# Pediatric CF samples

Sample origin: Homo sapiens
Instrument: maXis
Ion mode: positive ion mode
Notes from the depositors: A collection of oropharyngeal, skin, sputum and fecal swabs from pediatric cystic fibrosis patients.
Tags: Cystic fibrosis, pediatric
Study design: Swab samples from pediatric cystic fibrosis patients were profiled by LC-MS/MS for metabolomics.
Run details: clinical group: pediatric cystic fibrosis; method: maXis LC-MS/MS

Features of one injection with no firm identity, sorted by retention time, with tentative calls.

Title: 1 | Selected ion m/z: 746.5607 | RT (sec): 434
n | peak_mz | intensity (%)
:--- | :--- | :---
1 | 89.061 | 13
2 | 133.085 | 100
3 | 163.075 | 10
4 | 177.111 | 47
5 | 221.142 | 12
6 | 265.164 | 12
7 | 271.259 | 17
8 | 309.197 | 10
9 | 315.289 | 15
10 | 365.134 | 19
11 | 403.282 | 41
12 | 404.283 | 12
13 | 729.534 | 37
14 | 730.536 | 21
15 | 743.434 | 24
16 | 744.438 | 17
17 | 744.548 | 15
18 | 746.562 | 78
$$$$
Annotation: C37H80NO13+; most likely C37H76O13 as [M+NH4]+. No structure assigned. A better scan would help confirm this. Estimated probability 0.79.
Peak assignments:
133.085: C6H13O3+
163.075: C10H11O2+
177.111: C8H17O4+
221.142: C13H19NO2+•
265.164: C12H25O6+
315.289: C19H39O3+
403.282: C25H39O4+
729.534: C37H77O13+ (loss of NH3)
746.562: C37H80NO13+ (precursor)
Structure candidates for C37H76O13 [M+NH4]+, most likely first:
CCCCCCCCCCCCCOCCOCCOCCOCCOCCOCCOCCOCCOCCOCCOCCOCCO 0.32
CC(C)CCCCCCCCCCOCCOCCOCCOCCOCCOCCOCCOCCOCCOCCOCCOCCO 0.04
CCCCCCCOCCOCCOCCOCCOCCOCCOCCOCCOCCOCCOCCOCCOCCCCCC 0.03
something else 0.61

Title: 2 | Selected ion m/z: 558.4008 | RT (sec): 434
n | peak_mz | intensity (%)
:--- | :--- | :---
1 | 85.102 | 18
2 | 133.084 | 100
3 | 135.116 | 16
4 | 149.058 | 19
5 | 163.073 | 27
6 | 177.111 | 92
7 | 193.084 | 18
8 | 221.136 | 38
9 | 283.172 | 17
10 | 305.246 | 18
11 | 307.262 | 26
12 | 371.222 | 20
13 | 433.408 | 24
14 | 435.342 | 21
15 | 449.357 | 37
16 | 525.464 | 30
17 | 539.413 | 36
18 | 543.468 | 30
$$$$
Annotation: Fragments with one fitting formula: 135.116 C10H15+, 85.102 C6H13+.

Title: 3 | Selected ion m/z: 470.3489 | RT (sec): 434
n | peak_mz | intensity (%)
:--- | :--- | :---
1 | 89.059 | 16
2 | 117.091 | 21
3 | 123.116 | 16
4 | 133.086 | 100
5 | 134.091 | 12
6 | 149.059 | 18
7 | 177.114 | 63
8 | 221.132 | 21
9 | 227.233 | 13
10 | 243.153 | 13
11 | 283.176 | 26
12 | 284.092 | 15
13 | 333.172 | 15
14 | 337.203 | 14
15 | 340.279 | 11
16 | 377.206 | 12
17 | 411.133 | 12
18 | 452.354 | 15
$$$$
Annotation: Fragments with one fitting formula: 133.086 C6H13O3+, 123.116 C9H15+, 117.091 C6H13O2+, 89.059 C4H9O2+. Possible markers: 133.086 (polyethylene glycol unit), 89.059 (polyethylene glycol unit).

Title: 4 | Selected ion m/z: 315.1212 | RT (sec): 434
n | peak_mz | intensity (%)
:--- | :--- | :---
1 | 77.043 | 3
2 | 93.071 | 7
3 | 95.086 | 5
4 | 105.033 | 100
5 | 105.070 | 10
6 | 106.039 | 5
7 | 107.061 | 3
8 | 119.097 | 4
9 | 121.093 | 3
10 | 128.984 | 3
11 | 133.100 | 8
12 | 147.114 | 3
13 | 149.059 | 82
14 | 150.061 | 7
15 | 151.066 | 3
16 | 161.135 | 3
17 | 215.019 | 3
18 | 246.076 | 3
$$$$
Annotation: [M+H]+ of C18H18O5; best candidate, uncertain: Diethylene glycol dibenzoate, O=C(OCCOCCOC(=O)c1ccccc1)c1ccccc1. Likely class: Benzene and substituted derivatives. A better scan would help confirm this. Estimated probability 0.68.
Peak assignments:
95.086: C7H11+
105.033: C7H5O+
105.070: C8H9+
133.100: C10H13+
149.059: C9H9O2+
Structure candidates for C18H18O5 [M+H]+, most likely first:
Diethylene glycol dibenzoate, O=C(OCCOCCOC(=O)c1ccccc1)c1ccccc1 0.68
something else 0.32

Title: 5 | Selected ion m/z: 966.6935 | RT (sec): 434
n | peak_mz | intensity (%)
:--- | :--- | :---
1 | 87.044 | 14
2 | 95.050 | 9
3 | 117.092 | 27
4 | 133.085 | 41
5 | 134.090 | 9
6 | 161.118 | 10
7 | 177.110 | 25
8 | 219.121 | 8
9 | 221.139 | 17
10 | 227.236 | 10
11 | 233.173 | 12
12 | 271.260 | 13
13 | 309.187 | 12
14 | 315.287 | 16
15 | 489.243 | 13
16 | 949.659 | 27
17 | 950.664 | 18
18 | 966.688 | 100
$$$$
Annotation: Fragments with one fitting formula: 95.050 C6H7O+, 87.044 C4H7O2+.

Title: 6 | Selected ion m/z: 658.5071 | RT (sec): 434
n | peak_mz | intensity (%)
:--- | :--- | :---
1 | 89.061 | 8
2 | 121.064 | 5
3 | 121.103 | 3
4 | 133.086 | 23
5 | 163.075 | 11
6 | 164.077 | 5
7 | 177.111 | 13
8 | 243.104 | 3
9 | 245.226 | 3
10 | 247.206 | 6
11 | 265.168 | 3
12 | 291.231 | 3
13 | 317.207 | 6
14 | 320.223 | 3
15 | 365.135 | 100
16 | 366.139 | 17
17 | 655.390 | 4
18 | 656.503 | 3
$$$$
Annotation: Best ion formula, uncertain: C33H72NO11+. A better scan would help confirm this. Some main peaks are unassigned, so the spectrum may be mixed.

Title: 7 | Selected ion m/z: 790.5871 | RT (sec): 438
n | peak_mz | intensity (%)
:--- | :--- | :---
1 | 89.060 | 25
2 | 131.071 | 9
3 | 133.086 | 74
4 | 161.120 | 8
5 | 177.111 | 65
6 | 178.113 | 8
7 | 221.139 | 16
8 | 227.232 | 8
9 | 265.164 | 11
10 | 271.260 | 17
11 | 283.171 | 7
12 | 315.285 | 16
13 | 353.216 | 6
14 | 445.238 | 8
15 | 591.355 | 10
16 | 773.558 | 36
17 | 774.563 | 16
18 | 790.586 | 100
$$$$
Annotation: Best ion formula, uncertain: C39H84NO14+. Estimated probability 0.67.
Peak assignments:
89.060: C4H9O2+
133.086: C6H13O3+
161.120: C11H15N+•
177.111: C8H17O4+
221.139: C10H21O5+
265.164: C12H25O6+
353.216: C16H33O8+
591.355: C26H55O14+
773.558: C39H81O14+ (loss of NH3)
790.586: C39H84NO14+ (precursor)
Structure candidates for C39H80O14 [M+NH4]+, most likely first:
CCCCCCCCCCCCCOCCOCCOCCOCCOCCOCCOCCOCCOCCOCCOCCOCCOCCO 0.22
CC(C)CCCCCCCCCCOCCOCCOCCOCCOCCOCCOCCOCCOCCOCCOCCOCCOCCO 0.04
something else 0.74

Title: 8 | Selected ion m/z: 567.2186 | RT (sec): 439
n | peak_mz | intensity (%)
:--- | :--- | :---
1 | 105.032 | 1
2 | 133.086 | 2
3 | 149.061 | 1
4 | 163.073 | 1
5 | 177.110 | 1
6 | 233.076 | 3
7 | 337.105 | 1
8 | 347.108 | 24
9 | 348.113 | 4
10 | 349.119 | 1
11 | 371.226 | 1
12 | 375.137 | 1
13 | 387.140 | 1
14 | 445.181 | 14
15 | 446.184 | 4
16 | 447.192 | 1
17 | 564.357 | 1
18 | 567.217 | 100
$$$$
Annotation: C29H36NaO10+; most likely C29H36O10 as [M+Na]+. No structure assigned. Estimated probability 0.83.
Peak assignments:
133.086: C6H13O3+
163.073: C8H12NaO2+
347.108: C16H20NaO7+
445.181: C22H30NaO8+
567.217: C29H36NaO10+ (precursor)

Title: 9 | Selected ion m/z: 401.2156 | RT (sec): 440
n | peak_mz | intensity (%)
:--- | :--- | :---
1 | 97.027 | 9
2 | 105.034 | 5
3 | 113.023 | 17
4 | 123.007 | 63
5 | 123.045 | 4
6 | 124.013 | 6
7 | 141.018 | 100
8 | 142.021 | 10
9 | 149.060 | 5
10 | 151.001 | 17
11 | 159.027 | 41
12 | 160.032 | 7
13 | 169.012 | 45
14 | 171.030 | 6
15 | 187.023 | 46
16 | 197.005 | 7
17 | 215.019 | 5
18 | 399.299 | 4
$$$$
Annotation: C20H33O8+; most likely C20H32O8 as [M+H]+. No structure assigned. Likely class: Carboxylic acids and derivatives. Estimated probability 0.89.
Peak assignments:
105.034: C7H5O+
113.023: C5H5O3+
141.018: C6H5O4+
149.060: C9H9O2+
159.027: C6H7O5+
169.012: C7H5O5+
187.023: C7H7O6+

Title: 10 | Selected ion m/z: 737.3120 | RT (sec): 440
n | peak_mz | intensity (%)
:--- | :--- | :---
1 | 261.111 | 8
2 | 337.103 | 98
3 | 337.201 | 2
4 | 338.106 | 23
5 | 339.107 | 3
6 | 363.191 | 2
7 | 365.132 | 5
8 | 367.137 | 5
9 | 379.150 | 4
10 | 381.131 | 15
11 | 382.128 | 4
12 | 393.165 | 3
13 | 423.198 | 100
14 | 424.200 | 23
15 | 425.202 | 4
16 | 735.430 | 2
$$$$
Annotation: Tentative formulas, best first: C38H50NaO13+ 0.22.

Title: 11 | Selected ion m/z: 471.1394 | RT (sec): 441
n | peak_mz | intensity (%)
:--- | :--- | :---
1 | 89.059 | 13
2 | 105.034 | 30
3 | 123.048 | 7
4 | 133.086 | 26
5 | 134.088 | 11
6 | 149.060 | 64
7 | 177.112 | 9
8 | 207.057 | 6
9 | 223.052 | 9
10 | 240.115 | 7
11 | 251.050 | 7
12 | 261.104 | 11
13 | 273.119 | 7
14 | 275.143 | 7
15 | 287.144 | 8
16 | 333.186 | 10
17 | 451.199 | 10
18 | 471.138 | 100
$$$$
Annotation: C23H28KO8+; most likely C23H28O8 as [M+K]+. No structure assigned. A better scan would help confirm this. Estimated probability 0.81.
Peak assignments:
89.059: C4H9O2+
133.086: C6H13O3+
149.060: C9H9O2+
177.112: C8H17O4+
207.057: C13H12K+
223.052: C13H12KO+
240.115: C16H16O2+•
261.104: C17H18K+
275.143: C20H19O+
471.138: C23H28KO8+ (precursor)

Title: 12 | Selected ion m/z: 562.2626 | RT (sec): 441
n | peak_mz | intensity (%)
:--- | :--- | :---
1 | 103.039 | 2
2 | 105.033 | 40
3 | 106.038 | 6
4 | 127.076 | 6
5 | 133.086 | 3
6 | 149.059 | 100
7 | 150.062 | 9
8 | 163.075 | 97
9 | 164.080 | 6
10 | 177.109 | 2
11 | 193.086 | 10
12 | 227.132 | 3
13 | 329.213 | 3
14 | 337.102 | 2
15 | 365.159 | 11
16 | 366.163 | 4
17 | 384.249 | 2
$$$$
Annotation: C29H40NO10+; most likely C29H36O10 as [M+NH4]+. No structure assigned. Likely class: Benzene and substituted derivatives. Estimated probability 0.89.
Peak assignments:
105.033: C7H5O+
127.076: C7H11O2+
149.059: C9H9O2+
163.075: C10H11O2+
193.086: C11H13O3+
365.159: C19H25O7+

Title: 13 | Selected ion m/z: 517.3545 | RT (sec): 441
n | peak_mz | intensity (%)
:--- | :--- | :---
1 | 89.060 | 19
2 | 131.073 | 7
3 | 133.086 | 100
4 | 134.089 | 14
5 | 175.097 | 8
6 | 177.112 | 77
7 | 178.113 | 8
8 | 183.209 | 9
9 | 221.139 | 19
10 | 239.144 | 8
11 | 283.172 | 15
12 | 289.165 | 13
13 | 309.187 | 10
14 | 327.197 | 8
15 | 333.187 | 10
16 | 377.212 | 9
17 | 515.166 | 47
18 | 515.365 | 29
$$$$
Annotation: Fragments with one fitting formula: 133.086 C6H13O3+, 89.060 C4H9O2+. Possible markers: 133.086 (polyethylene glycol unit), 89.060 (polyethylene glycol unit).

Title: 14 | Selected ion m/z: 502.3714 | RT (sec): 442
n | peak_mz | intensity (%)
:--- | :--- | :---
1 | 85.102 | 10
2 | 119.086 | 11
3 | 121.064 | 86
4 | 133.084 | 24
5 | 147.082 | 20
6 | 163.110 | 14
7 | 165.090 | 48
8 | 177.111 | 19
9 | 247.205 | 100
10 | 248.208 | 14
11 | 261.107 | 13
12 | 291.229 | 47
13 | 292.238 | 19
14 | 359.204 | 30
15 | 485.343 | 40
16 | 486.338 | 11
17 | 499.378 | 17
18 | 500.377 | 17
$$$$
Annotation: Composition C27H52NO7+; not identified further. A better scan would help confirm this. Estimated probability 0.91.
Peak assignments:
85.102: C6H13+
119.086: C9H11+
121.064: C8H9O+
165.090: C10H13O2+
247.205: C17H27O+
292.238: C19H32O2+•
359.204: C18H31O7+
Structure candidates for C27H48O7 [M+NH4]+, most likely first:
CCCCCCCCCc1ccc(OCCOCCOCCOCCOCCOCCO)cc1 0.31
CCCCCCCCCc1ccccc1OCCOCCOCCOCCOCCOCCO 0.18
something else 0.51

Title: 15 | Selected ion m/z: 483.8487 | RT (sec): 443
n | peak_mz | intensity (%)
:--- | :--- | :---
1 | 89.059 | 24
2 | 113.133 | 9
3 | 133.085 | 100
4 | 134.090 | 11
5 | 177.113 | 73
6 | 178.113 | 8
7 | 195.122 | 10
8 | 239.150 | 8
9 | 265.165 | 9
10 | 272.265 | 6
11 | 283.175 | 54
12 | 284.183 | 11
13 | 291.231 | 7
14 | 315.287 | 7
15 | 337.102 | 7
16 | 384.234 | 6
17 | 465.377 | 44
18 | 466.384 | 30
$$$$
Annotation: Fragments with one fitting formula: 113.133 C8H17+, 89.059 C4H9O2+. Possible markers: 89.059 (polyethylene glycol unit).

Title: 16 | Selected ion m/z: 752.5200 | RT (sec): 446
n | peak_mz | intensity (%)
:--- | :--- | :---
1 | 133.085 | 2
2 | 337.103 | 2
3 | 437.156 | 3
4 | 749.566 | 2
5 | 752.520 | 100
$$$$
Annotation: Best ion formula, uncertain: C42H75NO8P+. A better scan would help confirm this.

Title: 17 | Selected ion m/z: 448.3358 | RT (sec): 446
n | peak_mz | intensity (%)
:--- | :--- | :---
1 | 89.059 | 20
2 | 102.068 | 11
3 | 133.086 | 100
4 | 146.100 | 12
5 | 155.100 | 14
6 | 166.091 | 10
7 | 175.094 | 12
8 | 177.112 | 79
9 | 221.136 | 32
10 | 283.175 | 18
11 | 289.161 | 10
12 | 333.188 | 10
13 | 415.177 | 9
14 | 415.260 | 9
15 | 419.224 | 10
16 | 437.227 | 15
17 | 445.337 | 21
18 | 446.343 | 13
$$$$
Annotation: Fragments with one fitting formula: 133.086 C6H13O3+, 89.059 C4H9O2+. Possible markers: 133.086 (polyethylene glycol unit), 89.059 (polyethylene glycol unit).

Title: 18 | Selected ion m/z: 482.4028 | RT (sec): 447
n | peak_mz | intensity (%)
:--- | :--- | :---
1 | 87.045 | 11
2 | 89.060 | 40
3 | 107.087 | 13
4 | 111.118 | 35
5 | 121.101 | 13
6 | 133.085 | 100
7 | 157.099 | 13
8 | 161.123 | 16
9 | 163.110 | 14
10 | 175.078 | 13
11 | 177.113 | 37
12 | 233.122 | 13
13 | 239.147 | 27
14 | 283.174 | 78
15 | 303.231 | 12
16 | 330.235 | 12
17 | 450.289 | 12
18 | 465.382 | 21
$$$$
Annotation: Composition C25H56NO7+; not identified further. A better scan would help confirm this.

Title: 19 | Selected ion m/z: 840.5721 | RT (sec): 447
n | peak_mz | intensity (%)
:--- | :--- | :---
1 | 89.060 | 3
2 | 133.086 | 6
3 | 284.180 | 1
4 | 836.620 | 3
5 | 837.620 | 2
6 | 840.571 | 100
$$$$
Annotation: Best ion formula, uncertain: C46H83NO10P+. A better scan would help confirm this. Estimated probability 0.74.

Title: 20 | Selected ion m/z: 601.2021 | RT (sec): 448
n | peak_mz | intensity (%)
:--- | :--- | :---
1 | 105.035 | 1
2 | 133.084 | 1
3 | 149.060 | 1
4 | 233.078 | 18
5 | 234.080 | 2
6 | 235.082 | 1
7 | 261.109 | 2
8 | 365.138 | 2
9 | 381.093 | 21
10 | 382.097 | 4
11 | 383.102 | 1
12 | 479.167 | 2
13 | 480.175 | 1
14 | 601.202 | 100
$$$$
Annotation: Best ion formula, uncertain: C32H34NaO10+. A better scan would help confirm this. Estimated probability 0.81.
Peak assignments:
149.060: C9H9O2+
233.078: C11H14NaO4+
261.109: C13H18NaO4+
365.138: C22H21O5+
381.093: C19H18NaO7+
601.202: C32H34NaO10+ (precursor)

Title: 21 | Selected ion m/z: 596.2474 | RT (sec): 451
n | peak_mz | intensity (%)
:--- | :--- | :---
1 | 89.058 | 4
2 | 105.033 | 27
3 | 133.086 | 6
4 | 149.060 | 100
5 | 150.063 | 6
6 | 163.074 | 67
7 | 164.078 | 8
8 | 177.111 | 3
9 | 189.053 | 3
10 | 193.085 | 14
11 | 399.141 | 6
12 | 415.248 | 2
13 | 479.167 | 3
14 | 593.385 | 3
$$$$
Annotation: C32H38NO10+; most likely C32H34O10 as [M+NH4]+. No structure assigned. Estimated probability 0.90.
Peak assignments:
105.033: C7H5O+
133.086: C6H13O3+
149.060: C9H9O2+
163.074: C10H11O2+
193.085: C11H13O3+
399.141: C22H23O7+

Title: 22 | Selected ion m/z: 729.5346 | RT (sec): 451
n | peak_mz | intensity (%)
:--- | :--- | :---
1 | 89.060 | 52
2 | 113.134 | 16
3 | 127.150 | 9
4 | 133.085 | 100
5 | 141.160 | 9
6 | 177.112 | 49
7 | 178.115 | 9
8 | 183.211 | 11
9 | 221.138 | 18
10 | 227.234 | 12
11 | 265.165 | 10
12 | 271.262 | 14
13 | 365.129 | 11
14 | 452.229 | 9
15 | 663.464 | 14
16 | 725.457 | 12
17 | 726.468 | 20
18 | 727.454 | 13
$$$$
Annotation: C37H77O13+; most likely C37H76O13 as [M+H]+. No structure assigned. Likely class: Organooxygen compounds. Estimated probability 0.74.
Peak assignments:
89.060: C4H9O2+
133.085: C6H13O3+
177.112: C8H17O4+
183.211: C13H27+
221.138: C10H21O5+
271.262: C17H35O2+
365.129: C11H25O13+
663.464: C35H67O11+ (loss of C2H10O2)
Structure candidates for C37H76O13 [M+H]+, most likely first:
CCCCCCCCCCCCCOCCOCCOCCOCCOCCOCCOCCOCCOCCOCCOCCOCCO 0.14
something else 0.86

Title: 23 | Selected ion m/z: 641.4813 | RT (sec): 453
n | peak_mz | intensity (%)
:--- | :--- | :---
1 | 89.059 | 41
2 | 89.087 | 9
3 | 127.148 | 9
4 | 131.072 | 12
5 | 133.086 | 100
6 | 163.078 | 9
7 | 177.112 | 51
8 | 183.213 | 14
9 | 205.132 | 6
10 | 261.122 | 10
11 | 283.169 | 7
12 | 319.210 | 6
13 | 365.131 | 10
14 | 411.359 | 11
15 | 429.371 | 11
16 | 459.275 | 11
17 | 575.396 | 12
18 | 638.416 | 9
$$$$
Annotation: C33H69O11+; most likely C33H68O11 as [M+H]+. No structure assigned. Likely class: Organooxygen compounds. Estimated probability 0.74.
Peak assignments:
89.059: C4H9O2+
127.148: C9H19+
133.086: C6H13O3+
177.112: C8H17O4+
283.169: C19H23O2+
319.210: C16H31O6+
Structure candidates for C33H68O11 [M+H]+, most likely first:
C13-Alcohol-10-ethoxylate, CCCCCCCCCCCCCOCCOCCOCCOCCOCCOCCOCCOCCOCCOCCO 0.29
something else 0.71

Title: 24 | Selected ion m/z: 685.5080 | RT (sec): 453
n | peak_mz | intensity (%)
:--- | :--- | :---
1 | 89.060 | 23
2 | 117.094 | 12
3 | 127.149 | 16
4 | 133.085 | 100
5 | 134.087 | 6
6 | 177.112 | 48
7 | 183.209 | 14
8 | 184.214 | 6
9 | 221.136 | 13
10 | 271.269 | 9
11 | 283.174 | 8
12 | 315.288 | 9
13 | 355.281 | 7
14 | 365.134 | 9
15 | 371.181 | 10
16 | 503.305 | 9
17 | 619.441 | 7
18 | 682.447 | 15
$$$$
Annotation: Best ion formula, uncertain: C35H73O12+. Estimated probability 0.54.
Peak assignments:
89.060: C4H9O2+
127.149: C9H19+
133.085: C6H13O3+
177.112: C8H17O4+
283.174: C12H27O7+
315.288: C19H39O3+
503.305: C22H47O12+
619.441: C33H63O10+ (loss of C2H10O2)
Structure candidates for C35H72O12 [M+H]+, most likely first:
CCCCCCCCCCCCCOCCOCCOCCOCCOCCOCCOCCOCCOCCOCCOCCO 0.38
CC(C)CCCCCCCCCCOCCOCCOCCOCCOCCOCCOCCOCCOCCOCCOCCO 0.03
something else 0.59

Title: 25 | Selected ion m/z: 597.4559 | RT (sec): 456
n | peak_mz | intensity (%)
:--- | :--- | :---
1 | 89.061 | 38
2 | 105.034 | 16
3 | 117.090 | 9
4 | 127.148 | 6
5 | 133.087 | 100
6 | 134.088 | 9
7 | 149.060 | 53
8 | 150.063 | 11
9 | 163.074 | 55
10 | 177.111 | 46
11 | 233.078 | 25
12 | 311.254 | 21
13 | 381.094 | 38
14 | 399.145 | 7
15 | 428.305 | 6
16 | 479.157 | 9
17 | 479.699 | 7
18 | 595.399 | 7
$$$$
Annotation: Best ion formula, uncertain: C31H65O10+.
